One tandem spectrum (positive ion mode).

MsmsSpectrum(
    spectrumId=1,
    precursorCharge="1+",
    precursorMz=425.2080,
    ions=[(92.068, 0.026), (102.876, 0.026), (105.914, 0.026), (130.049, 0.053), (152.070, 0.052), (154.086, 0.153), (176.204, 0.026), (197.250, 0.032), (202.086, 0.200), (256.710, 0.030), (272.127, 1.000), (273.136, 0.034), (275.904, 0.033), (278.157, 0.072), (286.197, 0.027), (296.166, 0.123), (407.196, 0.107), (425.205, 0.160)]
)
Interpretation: [M+H]+ of C24H28N2O5; a weak lead is CCn1c(C)c(C(c2cccc(OC)c2)c2c(O)cc(C)n(CC)c2=O)c(O)cc1=O or something close to it. Class: Phenol ethers. Retention time: 37.2 min.
Fragment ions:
  m/z 130.049 C5H8NO3+
  m/z 152.070 C8H10NO2+
  m/z 154.086 C8H12NO2+
  m/z 202.086 C12H12NO2+
  m/z 272.127 C16H18NO3+
  m/z 296.166 C19H22NO2+
  m/z 407.196 C24H27N2O4+
  m/z 425.205 precursor

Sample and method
Sample origin: Streptomyces coelicolor
MS platform: Diones UltiMate 3000
Study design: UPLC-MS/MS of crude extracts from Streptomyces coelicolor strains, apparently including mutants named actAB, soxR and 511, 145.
Preparation in this study: Crude extracts of Streptomyces coelicolor analysed by UPLC-MS/MS on a Dionex UltiMate 3000 system.
Study: Streptomyces data August 2019
Tags: Streptomyces
Accession: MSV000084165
